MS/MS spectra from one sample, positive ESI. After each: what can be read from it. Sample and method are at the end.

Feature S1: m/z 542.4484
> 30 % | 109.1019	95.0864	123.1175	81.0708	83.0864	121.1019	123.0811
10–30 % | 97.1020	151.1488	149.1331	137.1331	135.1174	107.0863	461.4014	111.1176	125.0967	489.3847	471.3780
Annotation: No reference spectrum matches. Formula: undetermined. By mass alone: 123.1175 C9H15+, 109.1019 C8H13+, 95.0864 C7H11+, 83.0864 C6H11+, 81.0708 C6H9+. Eluted at 7.8 min.

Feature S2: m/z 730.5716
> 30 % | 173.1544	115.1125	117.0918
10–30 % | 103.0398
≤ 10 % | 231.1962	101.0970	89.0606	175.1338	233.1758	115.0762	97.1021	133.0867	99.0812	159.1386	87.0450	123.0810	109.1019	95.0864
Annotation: Likely formula C37H76O12 ([M+NH4]+, ion C37H80NO12+). Likely class: Organooxygen compounds. A better scan would help confirm this. Eluted at 7.8 min.
Possible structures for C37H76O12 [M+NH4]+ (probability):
  CCCCOCC(C)OCC(C)OCC(C)OCC(C)OCC(C)OCC(C)OCC(C)OCC(C)OCC(C)OCC(C)OCC(C)O (0.31)
  CCCCOC(C)COC(C)COC(C)COC(C)COC(C)COC(C)COC(C)COC(C)COC(C)COC(C)COC(C)CO (0.10)
  CCCCOCCCOCCCOCCCOCCCOCCCOCCCOCCCOCCCOCCCOCCCOCCCO (0.03)
  something else (0.56)

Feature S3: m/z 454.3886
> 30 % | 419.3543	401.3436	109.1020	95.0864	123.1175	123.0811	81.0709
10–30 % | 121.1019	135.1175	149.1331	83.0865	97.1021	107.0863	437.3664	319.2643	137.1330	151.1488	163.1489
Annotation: Likely formula C27H48O4 ([M+NH4]+, ion C27H52NO4+). A better scan would help confirm this. Eluted at 7.9 min.

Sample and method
The study covers: Epicoccum, Bacillus
Mass spectrometer: Q Exactive
Preparation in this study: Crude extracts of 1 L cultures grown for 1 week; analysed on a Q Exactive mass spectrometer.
Study design: Crude extracts of fungal and bacterial strains isolated from citrus trees under high citrus greening (HLB) pressure were profiled by LC-MS. All strains inhibited Liberibacter crescens in vitro. The design has no replicated comparison groups.
Time: 1 week
Material: crude extract of culture
Project: Florida Citrus Strains crude extracts - 02212020
Keywords: citrus
